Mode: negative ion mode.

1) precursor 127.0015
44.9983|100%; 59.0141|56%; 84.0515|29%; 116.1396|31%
Probably not a sample metabolite as such: salt cluster ion, C3H4O4Na-. A better scan would help confirm this. Retention time: 17.2 min. Collision energy 77.

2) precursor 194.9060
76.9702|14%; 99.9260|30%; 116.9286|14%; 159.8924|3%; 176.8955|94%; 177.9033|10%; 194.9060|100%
Reads as inorganic or metal-containing ion. Retention time: 17.2 min. Collision energy 77.

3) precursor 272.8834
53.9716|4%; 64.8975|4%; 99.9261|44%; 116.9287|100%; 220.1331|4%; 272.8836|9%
Reads as inorganic or metal-containing ion. A better scan would help confirm this. Retention time: 17.2 min. Collision energy 77.

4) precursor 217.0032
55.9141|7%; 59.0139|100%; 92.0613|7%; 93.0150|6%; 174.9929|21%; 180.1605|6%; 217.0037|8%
Mass differences fit C2H2O to 174.9929. Candidate ion formulas, none certain: C4H11O6P2-, score 0.12. Retention time: 17.2 min. Collision energy 77.

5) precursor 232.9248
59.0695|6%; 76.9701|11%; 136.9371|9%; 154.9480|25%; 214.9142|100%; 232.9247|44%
Reads as inorganic or metal-containing ion. Retention time: 17.2 min. Collision energy 77.

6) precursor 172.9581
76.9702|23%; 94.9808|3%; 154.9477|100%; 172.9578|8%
Tentative composition C2H5O5S2-. Another ion of the same compound would help confirm this. Retention time: 17.2 min. Collision energy 77.
Assigned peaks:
- 172.9578 C2H5O5S2- precursor
- 154.9477 C2H3O4S2- loss of H2O
- 76.9702 CHO2S- loss of CH4O3S

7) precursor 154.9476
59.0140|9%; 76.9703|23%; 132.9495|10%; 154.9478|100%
Ion formula C2H3O4S2-; adduct and structure open. A better scan would help confirm this. The spectrum may be mixed. Retention time: 17.2 min. Collision energy 77.
Assigned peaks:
- 154.9478 C2H3O4S2- precursor
- 76.9703 CHO2S- loss of CH2O2S
- 59.0140 C2H3O2- loss of O2S2

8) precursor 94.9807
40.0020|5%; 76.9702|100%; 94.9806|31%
Ion formula CH3O3S-; adduct and structure open. A better scan would help confirm this. Retention time: 17.2 min. Collision energy 77.
Structure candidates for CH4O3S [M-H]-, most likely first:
- Methanesulfonic acid, CS(=O)(=O)O (0.23)
- C=S(=O)(O)O (0.03)
- none of these (0.74)
Assigned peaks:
- 94.9806 CH3O3S- precursor
- 76.9702 CHO2S- loss of H2O

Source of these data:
Organism or sample type: Escherichia coli
MS platform: Thermo Orbitrap Exploris 240
Strain: clinical isolate
Dose: 4x MIC
Material: bacterial cell pellet
Time: 2 h
Title: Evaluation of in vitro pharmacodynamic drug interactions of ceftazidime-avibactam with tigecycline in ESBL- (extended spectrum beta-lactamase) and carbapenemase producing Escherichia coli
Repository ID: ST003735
